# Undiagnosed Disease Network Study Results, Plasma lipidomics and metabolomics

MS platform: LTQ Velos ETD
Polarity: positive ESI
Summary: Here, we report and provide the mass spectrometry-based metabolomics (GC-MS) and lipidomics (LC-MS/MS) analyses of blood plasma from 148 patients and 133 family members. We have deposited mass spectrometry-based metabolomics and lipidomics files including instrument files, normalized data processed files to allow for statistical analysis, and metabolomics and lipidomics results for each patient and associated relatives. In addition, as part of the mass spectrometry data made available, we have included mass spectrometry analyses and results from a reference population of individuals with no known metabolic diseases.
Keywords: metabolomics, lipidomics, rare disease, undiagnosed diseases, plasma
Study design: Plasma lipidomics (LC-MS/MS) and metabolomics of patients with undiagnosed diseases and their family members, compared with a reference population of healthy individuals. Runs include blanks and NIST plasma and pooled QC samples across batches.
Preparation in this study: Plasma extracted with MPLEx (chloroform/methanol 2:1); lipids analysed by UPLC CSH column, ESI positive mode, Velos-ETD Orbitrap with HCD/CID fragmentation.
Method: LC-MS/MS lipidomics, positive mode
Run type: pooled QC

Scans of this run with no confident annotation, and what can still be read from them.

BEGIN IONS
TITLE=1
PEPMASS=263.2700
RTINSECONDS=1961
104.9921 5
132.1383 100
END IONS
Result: Tentative composition C14H35N2O2+. Confidence 0.74.

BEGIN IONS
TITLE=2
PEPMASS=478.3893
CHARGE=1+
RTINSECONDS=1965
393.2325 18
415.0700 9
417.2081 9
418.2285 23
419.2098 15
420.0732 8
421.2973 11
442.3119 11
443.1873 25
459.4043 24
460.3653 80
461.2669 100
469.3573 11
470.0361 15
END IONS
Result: Tentative composition C29H52NO4+. A better scan would help confirm this. Some main peaks are unassigned, so the spectrum may be mixed.

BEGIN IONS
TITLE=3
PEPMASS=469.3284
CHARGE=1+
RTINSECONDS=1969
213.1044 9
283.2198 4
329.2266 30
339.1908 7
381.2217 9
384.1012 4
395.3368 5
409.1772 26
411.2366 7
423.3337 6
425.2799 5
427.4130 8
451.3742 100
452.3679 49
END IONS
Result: Tentative composition C28H46NaO4+. Another ion of the same compound would help confirm this.

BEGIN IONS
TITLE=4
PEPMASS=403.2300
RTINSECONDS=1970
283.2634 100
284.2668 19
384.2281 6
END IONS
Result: Formula candidates: C24H35O3S+, score 0.39.

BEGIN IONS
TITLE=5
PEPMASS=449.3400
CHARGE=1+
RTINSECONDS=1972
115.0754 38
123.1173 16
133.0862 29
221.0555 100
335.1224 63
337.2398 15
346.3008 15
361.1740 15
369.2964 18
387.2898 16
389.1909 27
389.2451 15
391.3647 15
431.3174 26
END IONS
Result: By mass alone: 133.0862 C6H13O3+, 123.1173 C9H15+, 115.0754 C6H11O2+.

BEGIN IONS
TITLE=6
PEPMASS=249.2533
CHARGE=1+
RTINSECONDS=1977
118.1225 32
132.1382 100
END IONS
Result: By mass alone: 132.1382 C7H18NO+, 118.1225 C6H16NO+.

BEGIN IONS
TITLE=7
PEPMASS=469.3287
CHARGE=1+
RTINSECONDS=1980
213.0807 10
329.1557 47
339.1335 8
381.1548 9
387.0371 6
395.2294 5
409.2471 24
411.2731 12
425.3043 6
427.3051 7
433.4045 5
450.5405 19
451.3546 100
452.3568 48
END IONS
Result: Tentative composition C28H46NaO4+. Another ion of the same compound would help confirm this.

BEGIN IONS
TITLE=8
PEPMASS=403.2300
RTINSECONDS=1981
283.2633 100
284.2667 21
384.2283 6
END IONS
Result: Formula candidates: C24H35O3S+, score 0.34.

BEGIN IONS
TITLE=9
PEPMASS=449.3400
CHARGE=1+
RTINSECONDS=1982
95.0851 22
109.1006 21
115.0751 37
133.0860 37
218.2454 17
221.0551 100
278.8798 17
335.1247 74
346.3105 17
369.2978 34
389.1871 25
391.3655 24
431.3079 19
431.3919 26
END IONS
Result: By mass alone: 133.0860 C6H13O3+, 115.0751 C6H11O2+, 109.1006 C8H13+, 95.0851 C7H11+.

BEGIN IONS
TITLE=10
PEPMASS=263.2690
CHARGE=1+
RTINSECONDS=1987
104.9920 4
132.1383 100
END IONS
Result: Tentative composition C14H35N2O2+. Confidence 0.74.

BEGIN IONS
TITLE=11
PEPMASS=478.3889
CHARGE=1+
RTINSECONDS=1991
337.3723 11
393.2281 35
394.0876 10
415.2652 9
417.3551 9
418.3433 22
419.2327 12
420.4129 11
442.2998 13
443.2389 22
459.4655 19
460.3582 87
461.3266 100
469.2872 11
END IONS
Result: Tentative composition C29H52NO4+. A better scan would help confirm this.

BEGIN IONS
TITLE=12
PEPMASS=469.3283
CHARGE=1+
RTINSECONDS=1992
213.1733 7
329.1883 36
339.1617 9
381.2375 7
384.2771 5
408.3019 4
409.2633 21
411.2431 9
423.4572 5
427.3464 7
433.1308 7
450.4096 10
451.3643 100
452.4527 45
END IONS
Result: Tentative composition C28H46NaO4+. Another ion of the same compound would help confirm this.

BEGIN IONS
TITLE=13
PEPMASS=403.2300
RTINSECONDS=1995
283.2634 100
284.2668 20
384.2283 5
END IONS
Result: Formula candidates: C24H35O3S+, score 0.39.

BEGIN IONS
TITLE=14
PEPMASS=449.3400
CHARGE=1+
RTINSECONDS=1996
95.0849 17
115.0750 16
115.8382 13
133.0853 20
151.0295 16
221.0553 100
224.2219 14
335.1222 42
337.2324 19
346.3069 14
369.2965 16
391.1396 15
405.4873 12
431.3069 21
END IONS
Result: By mass alone: 115.0750 C6H11O2+, 95.0849 C7H11+.

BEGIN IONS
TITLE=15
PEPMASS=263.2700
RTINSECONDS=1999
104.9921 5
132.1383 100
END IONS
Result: Tentative composition C14H35N2O2+. Confidence 0.74.
